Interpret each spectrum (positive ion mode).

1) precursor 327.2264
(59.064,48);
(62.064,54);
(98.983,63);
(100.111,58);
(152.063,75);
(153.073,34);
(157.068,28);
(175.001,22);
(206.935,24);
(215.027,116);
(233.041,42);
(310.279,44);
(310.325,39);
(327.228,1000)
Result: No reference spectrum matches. No formula scored well. Fragments with one fitting formula: 100.111 C6H14N+. tR 153 s.

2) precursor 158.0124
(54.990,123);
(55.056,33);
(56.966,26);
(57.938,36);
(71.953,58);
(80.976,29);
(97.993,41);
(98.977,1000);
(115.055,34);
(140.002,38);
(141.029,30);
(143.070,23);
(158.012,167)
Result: Likely inorganic or metal-containing ion. tR 155 s.

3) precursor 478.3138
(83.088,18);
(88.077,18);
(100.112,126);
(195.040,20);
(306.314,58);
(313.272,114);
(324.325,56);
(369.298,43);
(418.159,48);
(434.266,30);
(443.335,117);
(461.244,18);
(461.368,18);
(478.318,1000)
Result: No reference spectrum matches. No formula scored well. Fragments with one fitting formula: 100.112 C6H14N+, 88.077 C4H10NO+. tR 156 s.

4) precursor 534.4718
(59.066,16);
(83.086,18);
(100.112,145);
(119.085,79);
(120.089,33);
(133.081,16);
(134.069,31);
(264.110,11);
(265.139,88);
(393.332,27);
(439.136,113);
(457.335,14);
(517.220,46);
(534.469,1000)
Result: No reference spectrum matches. No formula scored well. Fragments with one fitting formula: 119.085 C9H11+, 100.112 C6H14N+, 83.086 C6H11+. tR 160 s.

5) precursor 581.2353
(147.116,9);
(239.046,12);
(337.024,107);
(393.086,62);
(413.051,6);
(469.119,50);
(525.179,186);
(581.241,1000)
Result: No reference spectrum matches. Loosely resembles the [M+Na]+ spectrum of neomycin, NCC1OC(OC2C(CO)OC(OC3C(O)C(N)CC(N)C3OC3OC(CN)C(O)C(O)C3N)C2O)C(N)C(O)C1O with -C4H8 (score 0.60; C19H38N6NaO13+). No formula scored well. tR 163 s.

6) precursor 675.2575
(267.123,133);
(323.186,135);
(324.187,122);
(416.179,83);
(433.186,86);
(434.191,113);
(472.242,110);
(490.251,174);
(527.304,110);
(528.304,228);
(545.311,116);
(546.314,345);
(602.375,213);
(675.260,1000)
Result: Ion formula probably C33H50KO8P2+. Another ion of the same compound would help confirm this. tR 164 s.

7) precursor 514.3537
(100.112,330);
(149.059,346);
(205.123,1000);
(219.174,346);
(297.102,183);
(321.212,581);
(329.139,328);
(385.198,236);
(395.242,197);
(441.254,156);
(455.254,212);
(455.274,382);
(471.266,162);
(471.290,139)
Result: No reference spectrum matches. No formula scored well. Fragments with one fitting formula: 100.112 C6H14N+. tR 181 s.

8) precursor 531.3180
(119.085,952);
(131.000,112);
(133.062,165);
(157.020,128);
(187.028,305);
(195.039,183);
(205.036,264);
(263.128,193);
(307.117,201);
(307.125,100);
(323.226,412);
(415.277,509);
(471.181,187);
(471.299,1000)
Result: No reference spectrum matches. No formula scored well. Losses from the precursor: C2H4O2 to 471.299. tR 207 s.

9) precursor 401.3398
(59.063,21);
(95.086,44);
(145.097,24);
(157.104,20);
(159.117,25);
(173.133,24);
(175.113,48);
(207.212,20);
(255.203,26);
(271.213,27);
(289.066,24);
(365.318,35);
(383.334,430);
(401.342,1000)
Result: Ion C27H45O2+, likely [M+H]+ of C27H44O2; structure open. Likely class: Steroids and steroid derivatives. tR 211 s.
Peak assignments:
- 95.086 = C7H11+
- 159.117 = C12H15+
- 173.133 = C13H17+
- 175.113 = C12H15O+
- 207.212 = C15H27+
- 383.334 = C27H43O+ (H2O lost)
- 401.342 = C27H45O2+ (precursor)
Possible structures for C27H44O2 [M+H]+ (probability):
- alfacalcidol, C=C1C(=CC=C2CCCC3(C)C2CCC3C(C)CCCC(C)C)CC(O)CC1O: 27%
- cholesta-5,7-dien-3beta,25-diol, CC(CCCC(C)(C)O)C1CCC2C3=CC=C4CC(O)CCC4(C)C3CCC21C: 5%
- Calcidiol, C=C1CCC(O)CC1=CC=C1CCCC2(C)C1CCC2C(C)CCCC(C)(C)O: 3%
- something else: 65%

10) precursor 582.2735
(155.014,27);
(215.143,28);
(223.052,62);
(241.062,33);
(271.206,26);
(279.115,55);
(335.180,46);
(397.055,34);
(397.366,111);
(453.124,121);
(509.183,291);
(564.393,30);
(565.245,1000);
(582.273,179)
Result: Ion formula probably C29H46NO7P2+. tR 211 s.
Peak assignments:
- 453.124 = C21H27O7P2+
- 509.183 = C25H35O7P2+ (C4H11N lost)
- 565.245 = C29H43O7P2+ (NH3 lost)
- 582.273 = C29H46NO7P2+ (precursor)

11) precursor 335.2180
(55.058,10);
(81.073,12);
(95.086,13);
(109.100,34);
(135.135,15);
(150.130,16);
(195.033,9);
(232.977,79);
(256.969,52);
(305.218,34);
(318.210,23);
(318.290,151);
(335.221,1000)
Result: Ion formula probably C18H32NaO4+. Another ion of the same compound would help confirm this. tR 216 s.

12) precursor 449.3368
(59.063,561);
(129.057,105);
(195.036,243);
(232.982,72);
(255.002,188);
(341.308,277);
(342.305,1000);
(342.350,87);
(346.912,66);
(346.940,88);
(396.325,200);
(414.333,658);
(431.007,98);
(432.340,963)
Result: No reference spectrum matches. Tentative formulas, best first: C24H50O5P+ 0.09. tR 216 s.

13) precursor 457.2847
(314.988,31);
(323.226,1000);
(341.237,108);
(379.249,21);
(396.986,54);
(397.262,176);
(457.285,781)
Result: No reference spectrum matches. Tentative formulas, best first: C30H37N2O2+ 0.25. tR 216 s.

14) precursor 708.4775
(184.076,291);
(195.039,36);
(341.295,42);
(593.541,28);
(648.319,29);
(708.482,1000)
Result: Ion formula probably C36H71NO10P+. tR 218 s.
Peak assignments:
- 184.076 = C12H10NO+
- 708.482 = C36H71NO10P+ (precursor)

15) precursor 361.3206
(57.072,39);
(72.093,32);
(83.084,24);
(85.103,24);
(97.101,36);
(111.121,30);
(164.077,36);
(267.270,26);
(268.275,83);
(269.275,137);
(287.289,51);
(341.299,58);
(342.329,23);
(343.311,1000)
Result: Ion formula probably C21H43O4+. What was isolated is the M+2 isotope of that ion. tR 221 s.

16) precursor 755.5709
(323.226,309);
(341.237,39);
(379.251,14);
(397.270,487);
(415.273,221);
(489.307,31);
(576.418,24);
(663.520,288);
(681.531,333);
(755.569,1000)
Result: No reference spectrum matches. Tentative formulas, best first: C42H80N2O7P+ 0.09. tR 231 s.

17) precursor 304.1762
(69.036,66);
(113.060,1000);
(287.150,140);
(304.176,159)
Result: Tentatively C=C(C)C(=O)OCCOCCOCCOC(=O)C(=C)C or a related isomer (C14H22O6, [M+NH4]+). tR 242 s.
Peak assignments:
- 113.060 = C6H9O2+
- 287.150 = C14H23O6+ (NH3 lost)
- 304.176 = C14H26NO6+ (precursor)
Possible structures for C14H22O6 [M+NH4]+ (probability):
- C=C(C)C(=O)OCCOCCOCCOC(=O)C(=C)C: 47%
- something else: 53%

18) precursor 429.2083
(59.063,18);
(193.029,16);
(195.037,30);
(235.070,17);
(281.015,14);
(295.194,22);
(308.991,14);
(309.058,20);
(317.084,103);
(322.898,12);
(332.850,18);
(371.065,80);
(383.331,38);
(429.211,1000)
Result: The ion is C20H38NaO4S2+. Another ion of the same compound would help confirm this. tR 246 s.

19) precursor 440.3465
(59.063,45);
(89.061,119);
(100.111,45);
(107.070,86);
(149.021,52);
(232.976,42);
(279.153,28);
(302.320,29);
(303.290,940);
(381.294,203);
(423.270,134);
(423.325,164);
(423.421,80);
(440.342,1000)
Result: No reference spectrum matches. Tentative formulas, best first: C24H46N3O4+ 0.08. Fragments with one fitting formula: 107.070 C4H11O3+. tR 250 s.

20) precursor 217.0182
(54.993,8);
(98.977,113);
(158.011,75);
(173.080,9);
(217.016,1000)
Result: Reads as iron adduct ion (FeC10H11NO+). tR 252 s.

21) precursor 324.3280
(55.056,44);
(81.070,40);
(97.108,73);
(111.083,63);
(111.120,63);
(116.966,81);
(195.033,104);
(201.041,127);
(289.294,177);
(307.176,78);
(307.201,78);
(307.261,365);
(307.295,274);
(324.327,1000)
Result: Ion formula probably C21H42NO+. This scan alone may not settle the call. tR 252 s.

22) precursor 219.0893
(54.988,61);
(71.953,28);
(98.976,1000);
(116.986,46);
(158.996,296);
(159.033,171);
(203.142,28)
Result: Likely metal adduct ion. tR 257 s.

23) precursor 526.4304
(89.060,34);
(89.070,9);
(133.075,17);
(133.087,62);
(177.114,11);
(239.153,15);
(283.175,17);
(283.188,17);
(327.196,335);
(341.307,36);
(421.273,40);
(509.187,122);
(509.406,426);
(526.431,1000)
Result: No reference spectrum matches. No formula scored well. Losses from the precursor: NH3 to 509.406. Fragments with one fitting formula: 89.060 C4H9O2+. tR 271 s.

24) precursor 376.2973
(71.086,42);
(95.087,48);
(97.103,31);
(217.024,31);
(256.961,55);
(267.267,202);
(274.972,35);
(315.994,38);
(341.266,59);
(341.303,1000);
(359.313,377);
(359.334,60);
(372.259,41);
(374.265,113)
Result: Ion formula probably C22H43KNO+. Another ion of the same compound would help confirm this. Much of the strong signal is not assigned to this ion. tR 275 s.

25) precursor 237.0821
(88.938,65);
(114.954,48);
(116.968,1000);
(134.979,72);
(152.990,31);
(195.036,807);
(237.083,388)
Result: Reads as calcium adduct ion (CaC8H21O3S+). tR 302 s.

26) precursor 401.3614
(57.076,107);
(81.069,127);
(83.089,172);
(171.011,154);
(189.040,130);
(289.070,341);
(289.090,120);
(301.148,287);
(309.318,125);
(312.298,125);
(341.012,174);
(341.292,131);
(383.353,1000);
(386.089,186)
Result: Ion formula probably C24H49O4+. tR 311 s.

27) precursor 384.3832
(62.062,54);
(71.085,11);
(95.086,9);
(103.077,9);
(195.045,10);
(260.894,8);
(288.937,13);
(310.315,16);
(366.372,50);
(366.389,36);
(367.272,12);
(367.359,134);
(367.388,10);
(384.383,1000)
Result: Tentatively NAE 22:0, CCCCCCCCCCCCCCCCCCCCCC(=O)NCCO or a related isomer (C24H49NO2, [M+H]+). tR 315 s.
Peak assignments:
- 71.085 = C5H11+
- 95.086 = C7H11+
- 366.372 = C24H48NO+ (H2O lost)
- 367.359 = C24H47O2+ (NH3 lost)
- 384.383 = C24H50NO2+ (precursor)
Possible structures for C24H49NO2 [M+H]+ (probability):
- NAE 22:0, CCCCCCCCCCCCCCCCCCCCCC(=O)NCCO: 57%
- 6-hydroxy-N-octadecylhexanamide, CCCCCCCCCCCCCCCCCCNC(=O)CCCCCO: 5%
- something else: 38%

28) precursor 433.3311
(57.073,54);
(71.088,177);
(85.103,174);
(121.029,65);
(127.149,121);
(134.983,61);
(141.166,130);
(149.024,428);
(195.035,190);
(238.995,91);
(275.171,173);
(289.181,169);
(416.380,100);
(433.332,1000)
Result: The ion is C27H45O4+. This scan alone may not settle the call. tR 315 s.

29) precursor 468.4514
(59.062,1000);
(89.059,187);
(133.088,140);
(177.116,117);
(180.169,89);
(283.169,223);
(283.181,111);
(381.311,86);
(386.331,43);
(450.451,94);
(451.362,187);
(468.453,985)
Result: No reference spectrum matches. No formula scored well. Fragments with one fitting formula: 89.059 C4H9O2+, 59.062 C2H7N2+. Possible markers: 89.059 (polyethylene glycol unit). tR 318 s.

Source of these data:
Species: Mus musculus
Study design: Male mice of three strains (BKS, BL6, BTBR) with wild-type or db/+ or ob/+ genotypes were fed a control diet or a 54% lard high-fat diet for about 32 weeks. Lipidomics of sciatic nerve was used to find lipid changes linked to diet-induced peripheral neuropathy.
Sample: method: QTOF positive mode; treatment: control diet; genotype: db/+ heterozygote; material: sciatic nerve; strain: BL6 (C57BL/6J); time: 36 weeks of age
Project: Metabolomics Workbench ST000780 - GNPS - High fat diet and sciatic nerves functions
